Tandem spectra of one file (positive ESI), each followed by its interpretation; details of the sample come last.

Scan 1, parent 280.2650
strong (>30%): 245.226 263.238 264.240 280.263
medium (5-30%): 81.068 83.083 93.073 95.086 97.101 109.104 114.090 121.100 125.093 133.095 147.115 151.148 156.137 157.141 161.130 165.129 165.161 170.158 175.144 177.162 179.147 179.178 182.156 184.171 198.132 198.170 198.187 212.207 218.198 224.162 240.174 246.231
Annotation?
Ion formula C18H34NO+; adduct and structure open. A better scan would help confirm this. Observed at 5.9 min.

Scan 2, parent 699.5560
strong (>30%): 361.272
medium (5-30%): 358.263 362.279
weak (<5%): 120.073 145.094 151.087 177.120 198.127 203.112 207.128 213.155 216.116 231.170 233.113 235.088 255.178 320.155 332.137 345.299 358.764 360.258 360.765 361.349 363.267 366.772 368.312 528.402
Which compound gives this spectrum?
Tentative composition C42H76NaO6+. (p = 0.58). Observed at 5.9 min.

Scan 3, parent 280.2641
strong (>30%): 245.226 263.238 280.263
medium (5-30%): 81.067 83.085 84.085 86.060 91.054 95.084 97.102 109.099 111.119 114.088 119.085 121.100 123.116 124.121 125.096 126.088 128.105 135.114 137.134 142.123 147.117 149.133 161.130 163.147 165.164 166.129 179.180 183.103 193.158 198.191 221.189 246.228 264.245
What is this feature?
Tentative composition C18H34NO+. Observed at 5.8 min.

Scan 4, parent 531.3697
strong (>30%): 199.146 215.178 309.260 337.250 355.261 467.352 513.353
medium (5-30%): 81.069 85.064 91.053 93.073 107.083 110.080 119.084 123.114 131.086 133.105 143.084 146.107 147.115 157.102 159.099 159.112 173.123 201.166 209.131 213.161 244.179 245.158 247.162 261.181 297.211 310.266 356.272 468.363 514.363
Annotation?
Neutral losses: CH2O2 + H2O to 467.352. By mass alone: 157.102 C12H13+, 143.084 C11H11+, 81.069 C6H9+. Observed at 5.9 min.

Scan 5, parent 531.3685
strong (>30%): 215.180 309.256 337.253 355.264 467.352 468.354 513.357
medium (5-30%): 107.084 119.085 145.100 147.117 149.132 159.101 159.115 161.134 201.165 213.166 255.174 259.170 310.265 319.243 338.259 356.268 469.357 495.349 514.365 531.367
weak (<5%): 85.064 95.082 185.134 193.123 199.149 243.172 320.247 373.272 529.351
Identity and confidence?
Tentative composition C32H51O6+. (p = 0.78). Observed at 5.9 min.
Peak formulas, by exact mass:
  85.064 C5H9O+
  119.085 C9H11+
  145.100 C11H13+
  147.117 C11H15+
  149.132 C11H17+
  159.101 C8H15O3+
  215.180 C16H23+
  243.172 C17H23O+
  255.174 C18H23O+
  309.256 C23H33+
  310.265 C23H34+•
  337.253 C24H33O+
  355.264 C24H35O2+
  373.272 C24H37O3+
  467.352 C31H47O3+ (loss of CH2O2 + H2O)
  513.357 C32H49O5+ (loss of H2O)
  514.365 C32H50O5+•
  531.367 C32H51O6+ precursor

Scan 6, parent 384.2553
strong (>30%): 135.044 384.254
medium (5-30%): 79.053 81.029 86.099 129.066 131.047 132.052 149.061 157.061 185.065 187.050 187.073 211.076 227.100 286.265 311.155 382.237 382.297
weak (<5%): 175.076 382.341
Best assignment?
Tentative composition C24H34NO3+. (p = 0.60). Observed at 5.9 min.
Peak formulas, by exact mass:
  79.053 C6H7+
  135.044 C8H7O2+
  175.076 C11H11O2+
  211.076 C14H11O2+
  384.254 C24H34NO3+ precursor

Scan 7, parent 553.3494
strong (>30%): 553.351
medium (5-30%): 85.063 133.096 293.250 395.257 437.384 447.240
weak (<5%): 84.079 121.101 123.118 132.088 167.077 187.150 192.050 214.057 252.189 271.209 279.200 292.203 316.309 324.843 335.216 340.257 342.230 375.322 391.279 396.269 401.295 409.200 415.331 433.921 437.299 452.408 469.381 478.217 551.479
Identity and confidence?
By mass alone: 133.096 C5H13N2O2+, 121.101 C9H13+. Observed at 5.9 min.

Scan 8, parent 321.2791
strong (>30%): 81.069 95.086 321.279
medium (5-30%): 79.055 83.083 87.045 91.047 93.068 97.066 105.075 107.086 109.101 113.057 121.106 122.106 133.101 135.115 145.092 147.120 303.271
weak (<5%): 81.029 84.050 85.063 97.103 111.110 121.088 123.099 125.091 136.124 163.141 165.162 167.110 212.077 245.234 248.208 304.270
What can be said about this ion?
Ion formula C21H37O2+; adduct and structure open. Observed at 5.9 min.

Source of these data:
Organism: Homo sapiens
Mass spectrometer: maXis
Material: feces
Method: reverse phase C18, ESI positive, maXis II
Extract: methanol-water (1:1)
Clinical group: liver cirrhosis
Study: twin study
MassIVE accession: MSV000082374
